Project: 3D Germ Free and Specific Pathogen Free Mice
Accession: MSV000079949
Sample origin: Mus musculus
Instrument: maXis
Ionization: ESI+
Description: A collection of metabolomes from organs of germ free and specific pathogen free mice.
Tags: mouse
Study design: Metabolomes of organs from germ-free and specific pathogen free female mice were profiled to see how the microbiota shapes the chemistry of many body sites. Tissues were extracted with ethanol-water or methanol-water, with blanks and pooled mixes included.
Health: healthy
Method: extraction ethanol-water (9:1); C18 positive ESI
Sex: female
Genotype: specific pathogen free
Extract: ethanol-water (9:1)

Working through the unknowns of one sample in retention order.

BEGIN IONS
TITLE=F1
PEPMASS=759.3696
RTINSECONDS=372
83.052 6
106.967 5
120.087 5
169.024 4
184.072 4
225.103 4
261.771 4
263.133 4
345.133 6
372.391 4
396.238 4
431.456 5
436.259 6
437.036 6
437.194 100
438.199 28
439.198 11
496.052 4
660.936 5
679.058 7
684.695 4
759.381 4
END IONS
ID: Formula: undetermined. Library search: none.

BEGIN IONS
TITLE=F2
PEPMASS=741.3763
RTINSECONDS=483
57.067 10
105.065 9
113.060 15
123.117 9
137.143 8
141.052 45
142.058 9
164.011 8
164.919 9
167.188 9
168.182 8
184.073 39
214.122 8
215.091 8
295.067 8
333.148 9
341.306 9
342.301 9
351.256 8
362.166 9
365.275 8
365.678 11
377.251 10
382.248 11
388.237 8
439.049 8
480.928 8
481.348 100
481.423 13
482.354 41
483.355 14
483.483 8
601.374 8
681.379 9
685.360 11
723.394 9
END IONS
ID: Fragments with one fitting formula: 123.117 C9H15+, 105.065 C3H9N2O2+. Formula: undetermined. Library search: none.

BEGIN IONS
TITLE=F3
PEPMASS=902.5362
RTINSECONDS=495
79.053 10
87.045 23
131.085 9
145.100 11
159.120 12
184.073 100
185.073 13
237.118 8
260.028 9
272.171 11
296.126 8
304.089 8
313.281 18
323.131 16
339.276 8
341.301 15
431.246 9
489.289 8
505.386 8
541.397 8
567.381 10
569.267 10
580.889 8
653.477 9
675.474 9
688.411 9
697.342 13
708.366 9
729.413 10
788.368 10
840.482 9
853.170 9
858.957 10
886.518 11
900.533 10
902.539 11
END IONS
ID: Fragments with one fitting formula: 145.100 C11H13+, 87.045 C4H7O2+. Formula: undetermined. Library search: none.

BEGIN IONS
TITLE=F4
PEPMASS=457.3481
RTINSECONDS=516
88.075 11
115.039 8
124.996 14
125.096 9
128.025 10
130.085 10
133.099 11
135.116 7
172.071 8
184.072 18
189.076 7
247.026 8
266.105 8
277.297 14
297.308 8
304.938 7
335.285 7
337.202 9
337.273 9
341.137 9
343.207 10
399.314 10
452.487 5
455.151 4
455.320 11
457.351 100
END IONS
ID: Fragments with one fitting formula: 172.071 C6H10N3O3+, 115.039 C5H7O3+, 88.075 C4H10NO+. Formula: undetermined. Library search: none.

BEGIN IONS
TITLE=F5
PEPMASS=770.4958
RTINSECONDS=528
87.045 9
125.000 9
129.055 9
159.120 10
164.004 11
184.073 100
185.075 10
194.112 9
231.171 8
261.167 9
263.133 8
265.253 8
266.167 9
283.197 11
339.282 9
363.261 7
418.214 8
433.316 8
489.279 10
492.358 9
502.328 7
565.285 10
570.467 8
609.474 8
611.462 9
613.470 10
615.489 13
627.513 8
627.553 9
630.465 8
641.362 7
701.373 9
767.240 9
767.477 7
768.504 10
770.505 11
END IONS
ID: Assigned ions: 615.489 C39H68O3P+, 489.279 C21H46O10P+, 125.000 C2H6O4P+, 87.045 C4H7O2+. A weak lead: PS 35:4, C41H72NO10P, [M+H]+. (p = 0.57)

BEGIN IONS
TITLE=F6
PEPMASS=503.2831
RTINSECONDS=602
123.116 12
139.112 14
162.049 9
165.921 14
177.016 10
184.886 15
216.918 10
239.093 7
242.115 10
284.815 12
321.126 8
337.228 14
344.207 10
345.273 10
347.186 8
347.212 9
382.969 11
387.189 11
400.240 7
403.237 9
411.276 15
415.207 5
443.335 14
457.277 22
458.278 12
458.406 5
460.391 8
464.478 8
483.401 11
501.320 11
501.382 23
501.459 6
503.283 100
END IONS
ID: Precursor loses CH2O2 to 457.277. Fragments with one fitting formula: 139.112 C9H15O+, 123.116 C9H15+. Formula: undetermined. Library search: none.
